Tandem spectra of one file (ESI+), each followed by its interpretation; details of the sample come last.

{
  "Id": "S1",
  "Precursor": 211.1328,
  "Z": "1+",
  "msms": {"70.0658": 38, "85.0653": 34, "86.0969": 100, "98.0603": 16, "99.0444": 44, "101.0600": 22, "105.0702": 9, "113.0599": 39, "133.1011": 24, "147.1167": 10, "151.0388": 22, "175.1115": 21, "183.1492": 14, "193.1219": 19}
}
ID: Losses from the precursor: H2O to 193.1219, 2 H2O to 175.1115, CH2O2 + H2O to 147.1167. Low-mass fragments fit 147.1167 C11H15+, 133.1011 C10H13+, 113.0599 C6H9O2+, 105.0702 C8H9+, 101.0600 C5H9O2+, 99.0444 C5H7O2+, 86.0969 C5H12N+, 85.0653 C5H9O+. Commonly read as 86.0969 (leucine or isoleucine immonium), though other structures fit. It comes off at 1.8 min.

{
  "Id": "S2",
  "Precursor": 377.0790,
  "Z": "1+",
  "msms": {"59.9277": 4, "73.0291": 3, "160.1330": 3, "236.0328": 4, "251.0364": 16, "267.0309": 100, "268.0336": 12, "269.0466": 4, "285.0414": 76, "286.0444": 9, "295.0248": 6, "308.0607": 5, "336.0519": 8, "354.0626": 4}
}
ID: Tentative formulas, best first: C18H18FN2O2S2+, score 0.14. It comes off at 0.9 min.

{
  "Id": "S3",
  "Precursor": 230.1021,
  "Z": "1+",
  "msms": {"70.0658": [27, "C4H8N+"], "73.0290": [5, "C3H5O2+"], "84.9602": 6, "86.0969": [13, "C5H12N+"], "128.1070": [11, "C7H14NO+"], "138.0548": [17, "C7H8NO2+"], "142.0861": [9, "C7H12NO2+"], "143.0313": 18, "156.0652": [100, "C7H10NO3+"], "157.0689": 8, "166.0496": [8, "C8H8NO3+"], "170.1173": 12, "184.0601": [8, "C8H10NO4+"], "212.0912": [8, "C10H14NO4+"]}
}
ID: Ion C10H16NO5+, likely [M+H]+ of C10H15NO5; structure open. It comes off at 1.5 min.

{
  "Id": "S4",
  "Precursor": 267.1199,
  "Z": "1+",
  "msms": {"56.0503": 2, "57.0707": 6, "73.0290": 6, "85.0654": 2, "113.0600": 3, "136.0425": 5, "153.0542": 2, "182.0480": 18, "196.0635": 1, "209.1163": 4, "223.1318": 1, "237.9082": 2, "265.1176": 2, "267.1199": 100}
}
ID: Ion formula C12H20NaO5+; adduct and structure open. Another ion of the same compound would help confirm this. It comes off at 1.2 min.

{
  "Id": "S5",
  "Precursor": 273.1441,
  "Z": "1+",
  "msms": {"60.0451": [4, "C2H6NO+"], "70.0658": [17, "C4H8N+"], "73.0291": [6, "C3H5O2+"], "84.9601": 9, "102.0552": [8, "C4H8NO2+"], "130.0497": [6, "C5H8NO3+"], "144.1017": [100, "C7H14NO2+"], "145.1053": 8, "174.8998": 5, "192.9103": 11, "220.9050": 8, "221.1530": 4, "239.1636": 11, "248.8999": 9}
}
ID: Ion formula probably C12H21N2O5+. Likely class: Carboxylic acids and derivatives. It comes off at 1.1 min.
Chance of each structure for C12H20N2O5 [M+H]+: CCOC(=O)C1CCCN1C(=O)C(CO)NC(C)=O (in silico), p=13% | something else, p=87%

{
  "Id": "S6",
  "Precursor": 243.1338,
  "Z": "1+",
  "msms": {"70.0658": [26, "C4H8N+"], "81.0704": [6, "C6H9+"], "86.0969": [7, "C5H12N+"], "100.0397": [5, "C4H6NO2+"], "113.0599": [17, "C6H9O2+"], "132.1018": [5, "C6H14NO2+"], "139.0727": 11, "144.1017": [100, "C7H14NO2+"], "145.1055": 7, "167.1063": [9, "C10H15O2+"], "201.1232": [6, "C9H17N2O3+"], "207.1012": 10, "209.1169": 11, "225.1111": 7}
}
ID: Ion C11H19N2O4+, likely [M+H]+ of C11H18N2O4; structure open. It comes off at 1.1 min.

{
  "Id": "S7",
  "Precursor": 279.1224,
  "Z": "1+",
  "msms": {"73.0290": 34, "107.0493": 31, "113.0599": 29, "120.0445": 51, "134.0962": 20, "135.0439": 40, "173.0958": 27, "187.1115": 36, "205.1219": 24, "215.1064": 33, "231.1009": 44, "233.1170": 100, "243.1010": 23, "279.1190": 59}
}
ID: Losses from the precursor: 2 H2O to 243.1010, CH2O2 to 233.1170, CH2O2 + H2O to 215.1064, C2H2O3 to 205.1219. Low-mass fragments fit 134.0962 C9H12N+, 113.0599 C6H9O2+, 107.0493 C7H7O+. It comes off at 0.9 min.

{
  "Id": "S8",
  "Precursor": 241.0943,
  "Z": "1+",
  "msms": {"59.0499": [6, "C3H7O+"], "70.0658": [30, "C4H8N+"], "73.0291": [52, "C3H5O2+"], "84.0449": [6, "C4H6NO+"], "86.0969": 10, "93.0703": [7, "C7H9+"], "103.0392": 14, "103.0757": [10, "C5H11O2+"], "132.1019": 12, "144.1017": 20, "177.0907": [6, "C11H13O2+"], "195.1012": 11, "197.1279": 7, "241.0942": [100, "C12H14N2NaO2+ precursor"]}
}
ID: Ion C12H14N2NaO2+, likely [M+Na]+ of C12H14N2O2; structure open. Another ion of the same compound would help confirm this. It comes off at 1.4 min.

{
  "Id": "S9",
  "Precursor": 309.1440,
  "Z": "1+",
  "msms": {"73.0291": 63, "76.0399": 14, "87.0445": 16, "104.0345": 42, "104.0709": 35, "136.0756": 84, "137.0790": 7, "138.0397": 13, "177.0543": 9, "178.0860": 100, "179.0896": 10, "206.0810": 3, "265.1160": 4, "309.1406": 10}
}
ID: Low-mass fragments fit 136.0756 C8H10NO+, 104.0709 C4H10NO2+, 104.0345 C3H6NO3+, 87.0445 C4H7O2+. Commonly read as 136.0756 (tyrosine immonium), though other structures fit. It comes off at 1.6 min.

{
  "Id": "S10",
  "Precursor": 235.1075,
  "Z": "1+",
  "msms": {"73.0290": [12, "C3H5O2+"], "102.0552": 4, "113.0599": 3, "117.0547": [7, "C5H9O3+"], "137.0959": 3, "144.0654": [4, "C6H10NO3+"], "146.0598": [19, "C9H8NO+"], "157.0759": [6, "C10H9N2+"], "158.0598": [100, "C10H8NO+"], "159.0633": 10, "172.0965": 21, "175.0864": [11, "C10H11N2O+"], "217.0967": [9, "C12H13N2O2+"], "218.1535": 7}
}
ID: Tentatively Bacilsubteramide A, CC(=O)NCCC1(O)C(=O)Nc2ccccc21 (C12H14N2O3, [M+H]+). It comes off at 0.8 min.
Chance of each structure for C12H14N2O3 [M+H]+: Bacilsubteramide A, CC(=O)NCCC1(O)C(=O)Nc2ccccc21, p=66% | something else, p=34%

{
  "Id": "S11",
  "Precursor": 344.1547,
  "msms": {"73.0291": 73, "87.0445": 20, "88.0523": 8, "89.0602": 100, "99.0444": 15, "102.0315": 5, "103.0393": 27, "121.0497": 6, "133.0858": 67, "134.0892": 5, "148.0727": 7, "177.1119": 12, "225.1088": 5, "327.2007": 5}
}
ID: Low-mass fragments fit 133.0858 C6H13O3+, 121.0497 C4H9O4+, 103.0393 C4H7O3+, 99.0444 C5H7O2+, 89.0602 C4H9O2+, 87.0445 C4H7O2+. Commonly read as 133.0858 (polyethylene glycol unit), 89.0602 (polyethylene glycol unit), though other structures fit. It comes off at 0.8 min.

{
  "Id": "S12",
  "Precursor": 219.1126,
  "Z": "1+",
  "msms": {"86.0970": 10, "144.0654": 7, "149.0119": 5, "150.0771": 6, "159.0915": [90, "C10H11N2+"], "160.0755": [100, "C10H10NO+"], "161.0792": 9, "172.0966": 7, "176.9718": 6, "177.0068": 5, "177.1020": [66, "C10H13N2O+"], "178.1056": 6, "201.1020": [31, "C12H13N2O+"], "219.1128": [19, "C12H15N2O2+ precursor"]}
}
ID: Ion C12H15N2O2+, likely [M+H]+ of C12H14N2O2; structure open. Likely class: Indoles and derivatives. It comes off at 1.6 min.

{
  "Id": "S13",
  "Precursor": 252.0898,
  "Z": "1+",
  "msms": {"56.0503": [25, "C3H6N+"], "73.0290": [21, "C3H5O2+"], "87.0445": [8, "C4H7O2+"], "98.0604": [42, "C5H8NO+"], "113.0598": [16, "C6H9O2+"], "117.0548": [10, "C5H9O3+"], "120.0809": [9, "C8H10N+"], "121.0649": [21, "C8H9O+"], "132.1019": [18, "C6H14NO2+"], "134.0268": [10, "C4H8NO2S+"], "136.0426": [50, "C4H10NO2S+"], "178.0530": [22, "C6H12NO3S+"], "210.0791": [100, "C7H16NO4S+"], "211.0821": 9}
}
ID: Tentatively ethyl 2-acetamido-4-methylsulfonylbutanoate, CCOC(=O)C(CCS(C)(=O)=O)NC(C)=O (C9H17NO5S, [M+H]+). It comes off at 1.1 min.
Chance of each structure for C9H17NO5S [M+H]+: ethyl 2-acetamido-4-methylsulfonylbutanoate, CCOC(=O)C(CCS(C)(=O)=O)NC(C)=O, p=67% | something else, p=33%

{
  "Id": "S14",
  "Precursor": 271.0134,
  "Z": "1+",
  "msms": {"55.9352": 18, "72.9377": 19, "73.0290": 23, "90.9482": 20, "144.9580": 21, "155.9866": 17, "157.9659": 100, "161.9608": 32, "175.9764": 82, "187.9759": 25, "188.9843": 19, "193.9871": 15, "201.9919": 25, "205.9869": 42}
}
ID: Reads as inorganic or metal-containing ion. It comes off at 0.7 min.

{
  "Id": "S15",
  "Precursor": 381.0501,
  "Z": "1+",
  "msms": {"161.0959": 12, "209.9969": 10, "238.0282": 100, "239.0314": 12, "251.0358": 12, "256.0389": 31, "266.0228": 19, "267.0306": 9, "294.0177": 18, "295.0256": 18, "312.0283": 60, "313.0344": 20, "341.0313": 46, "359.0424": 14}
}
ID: Low-mass fragments fit 161.0959 C11H13O+. It comes off at 0.9 min.

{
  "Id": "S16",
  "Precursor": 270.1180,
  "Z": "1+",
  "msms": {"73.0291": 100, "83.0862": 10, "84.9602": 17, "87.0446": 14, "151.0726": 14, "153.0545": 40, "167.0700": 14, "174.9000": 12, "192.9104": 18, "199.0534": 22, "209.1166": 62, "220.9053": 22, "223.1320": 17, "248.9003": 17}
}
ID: Low-mass fragments fit 87.0446 C4H7O2+. It comes off at 0.9 min.

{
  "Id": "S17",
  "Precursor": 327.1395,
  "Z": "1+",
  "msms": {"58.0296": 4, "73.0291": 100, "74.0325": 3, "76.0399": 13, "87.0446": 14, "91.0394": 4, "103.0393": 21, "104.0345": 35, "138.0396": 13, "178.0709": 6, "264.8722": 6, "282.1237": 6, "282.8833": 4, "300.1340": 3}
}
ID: Low-mass fragments fit 104.0345 C3H6NO3+, 103.0393 C4H7O3+, 87.0446 C4H7O2+. It comes off at 1.8 min.

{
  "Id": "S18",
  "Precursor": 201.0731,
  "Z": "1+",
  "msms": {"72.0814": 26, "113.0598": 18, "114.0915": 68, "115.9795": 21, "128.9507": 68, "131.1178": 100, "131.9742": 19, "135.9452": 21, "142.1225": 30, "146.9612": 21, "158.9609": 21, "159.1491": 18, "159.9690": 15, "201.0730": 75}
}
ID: Unknown. It comes off at 0.8 min.

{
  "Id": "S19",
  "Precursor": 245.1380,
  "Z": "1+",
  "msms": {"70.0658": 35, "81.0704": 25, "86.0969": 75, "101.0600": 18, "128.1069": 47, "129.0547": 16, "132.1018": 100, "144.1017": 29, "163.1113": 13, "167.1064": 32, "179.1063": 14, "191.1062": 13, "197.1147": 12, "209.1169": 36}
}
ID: Losses from the precursor: 2 H2O to 209.1169, 3 H2O to 191.1062. Low-mass fragments fit 129.0547 C6H9O3+, 128.1069 C7H14NO+, 101.0600 C5H9O2+, 86.0969 C5H12N+, 81.0704 C6H9+. Commonly read as 86.0969 (leucine or isoleucine immonium), though other structures fit. It comes off at 1.4 min.

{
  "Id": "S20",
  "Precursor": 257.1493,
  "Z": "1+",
  "msms": {"70.0658": [25, "C4H8N+"], "73.0290": [10, "C3H5O2+"], "81.0704": [9, "C6H9+"], "83.0497": [8, "C5H7O+"], "85.0653": [28, "C5H9O+"], "86.0604": [7, "C4H8NO+"], "99.0445": [7, "C5H7O2+"], "101.0600": [26, "C5H9O2+"], "144.1018": [100, "C7H14NO2+"], "145.1055": 7, "151.0750": [31, "C9H11O2+"], "165.0883": 7, "232.9279": 13, "250.9381": 8}
}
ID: Ion formula probably C12H21N2O4+. Likely class: Carboxylic acids and derivatives. It comes off at 1.8 min.

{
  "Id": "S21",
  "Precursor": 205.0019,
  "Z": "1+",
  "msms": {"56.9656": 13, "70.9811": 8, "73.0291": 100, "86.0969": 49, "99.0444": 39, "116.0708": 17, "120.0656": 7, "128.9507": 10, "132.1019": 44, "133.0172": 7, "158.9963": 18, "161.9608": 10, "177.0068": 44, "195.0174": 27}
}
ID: Reads as metal adduct ion. It comes off at 0.7 min.

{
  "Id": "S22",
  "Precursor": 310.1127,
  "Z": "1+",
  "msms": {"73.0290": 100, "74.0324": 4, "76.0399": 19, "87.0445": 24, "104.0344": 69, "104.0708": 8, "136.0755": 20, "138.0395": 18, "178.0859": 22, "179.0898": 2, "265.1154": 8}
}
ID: Low-mass fragments fit 104.0708 C4H10NO2+, 104.0344 C3H6NO3+, 87.0445 C4H7O2+, 76.0399 C2H6NO2+. It comes off at 1.4 min.

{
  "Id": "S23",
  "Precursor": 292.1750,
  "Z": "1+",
  "msms": {"71.0498": [10, "C4H7O+"], "73.0291": [22, "C3H5O2+"], "83.0860": [12, "C6H11+"], "86.0970": [6, "C5H12N+"], "113.0598": [8, "C6H9O2+"], "144.1382": [16, "C8H18NO+"], "160.1331": [5, "C8H18NO2+"], "172.1329": [100, "C9H18NO2+"], "173.1358": 10, "218.1384": [39, "C10H20NO4+"], "219.1398": 7, "237.1480": 23, "238.1513": 9, "292.1766": [16, "C13H26NO6+ precursor"]}
}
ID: Ion formula probably C13H26NO6+. It comes off at 1.2 min.

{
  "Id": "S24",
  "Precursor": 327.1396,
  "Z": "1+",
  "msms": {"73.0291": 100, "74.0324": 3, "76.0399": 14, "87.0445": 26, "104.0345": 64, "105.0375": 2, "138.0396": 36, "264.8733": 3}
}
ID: Low-mass fragments fit 104.0345 C3H6NO3+, 87.0445 C4H7O2+. It comes off at 1.3 min.

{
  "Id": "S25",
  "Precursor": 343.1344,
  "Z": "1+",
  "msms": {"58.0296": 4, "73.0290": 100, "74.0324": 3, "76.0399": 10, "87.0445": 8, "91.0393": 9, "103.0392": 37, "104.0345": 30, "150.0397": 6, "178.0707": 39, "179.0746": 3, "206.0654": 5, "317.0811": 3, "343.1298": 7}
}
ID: Low-mass fragments fit 104.0345 C3H6NO3+, 103.0392 C4H7O3+, 91.0393 C3H7O3+, 87.0445 C4H7O2+, 76.0399 C2H6NO2+. It comes off at 1.7 min.

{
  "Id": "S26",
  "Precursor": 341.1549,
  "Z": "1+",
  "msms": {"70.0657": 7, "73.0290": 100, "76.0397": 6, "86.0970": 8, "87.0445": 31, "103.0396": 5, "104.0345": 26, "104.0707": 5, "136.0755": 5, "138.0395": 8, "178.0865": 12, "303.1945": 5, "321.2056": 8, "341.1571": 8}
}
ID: Low-mass fragments fit 136.0755 C8H10NO+, 104.0345 C3H6NO3+, 103.0396 C4H7O3+, 87.0445 C4H7O2+, 86.0970 C5H12N+, 76.0397 C2H6NO2+, 70.0657 C4H8N+. It comes off at 1.4 min.

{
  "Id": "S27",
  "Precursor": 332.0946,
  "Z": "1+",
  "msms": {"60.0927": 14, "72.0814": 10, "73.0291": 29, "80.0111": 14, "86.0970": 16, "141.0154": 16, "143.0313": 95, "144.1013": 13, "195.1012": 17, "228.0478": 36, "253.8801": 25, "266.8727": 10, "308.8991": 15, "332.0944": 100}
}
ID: Low-mass fragments fit 86.0970 C5H12N+, 72.0814 C4H10N+. Commonly read as 86.0970 (leucine or isoleucine immonium), though other structures fit. It comes off at 1.4 min.

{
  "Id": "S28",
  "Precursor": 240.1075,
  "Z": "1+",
  "msms": {"55.0551": [11, "C4H7+"], "73.0291": [63, "C3H5O2+"], "81.0704": [18, "C6H9+"], "83.0861": [12, "C6H11+"], "87.0446": [10, "C4H7O2+"], "93.0703": [17, "C7H9+"], "95.0860": [16, "C7H11+"], "103.0393": [100, "C4H7O3+"], "121.0498": [17, "C4H9O4+"], "131.0855": 11, "139.0753": 13, "177.0908": 15, "195.1013": 53, "221.1535": 12}
}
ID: Ion formula probably C8H18NO7+. It comes off at 1.0 min.

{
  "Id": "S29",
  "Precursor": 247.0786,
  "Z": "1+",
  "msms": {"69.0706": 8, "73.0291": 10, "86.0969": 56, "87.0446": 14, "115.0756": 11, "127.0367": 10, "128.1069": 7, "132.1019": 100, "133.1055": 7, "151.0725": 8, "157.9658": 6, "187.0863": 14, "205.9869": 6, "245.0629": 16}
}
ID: Low-mass fragments fit 115.0756 C6H11O2+, 87.0446 C4H7O2+. It comes off at 0.8 min.

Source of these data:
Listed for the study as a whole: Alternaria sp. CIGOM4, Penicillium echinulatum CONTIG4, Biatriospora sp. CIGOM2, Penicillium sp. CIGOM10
Mass spectrometer: Q Exactive Plus
Study design: Fungal strains from deep-sea sediments of the Gulf of Mexico were grown on rice medium under different temperature and light conditions (OSMAC) to explore chemical diversity and antimicrobial potential. Extracts were profiled by LC-MS/MS and molecular networking.
Material: fungal solid rice culture extract
Extract: methanol-chloroform 1:1, defatted with hexane
Dataset: SELECTED DEEP SEA SEDIMENT FUNGI CIGOM 20211012
